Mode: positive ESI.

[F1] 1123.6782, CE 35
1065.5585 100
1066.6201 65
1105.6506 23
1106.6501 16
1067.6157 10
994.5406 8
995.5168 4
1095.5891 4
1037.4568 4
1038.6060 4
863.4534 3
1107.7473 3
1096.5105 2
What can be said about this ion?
Ion formula probably C60H92N8NaO11+. A better scan would help confirm this. RT 48.5 min.
Peak assignments: 995.5168 = C51H72N8NaO11+ | 1066.6201 = C57H85N7NaO11+ (loss of C3H7N) | 1067.6157 = C56H84N8NaO11+ (loss of C4H8) | 1106.6501 = C60H89N7NaO11+ (loss of NH3)

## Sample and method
Source given for the study: Cucurbita maxima
Acquired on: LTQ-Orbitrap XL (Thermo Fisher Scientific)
This injection: tissue: fruit; isolate: KDRI2022_SE67_CM0001; treatment: raw
Project: LC-MS analysis of boiled squash
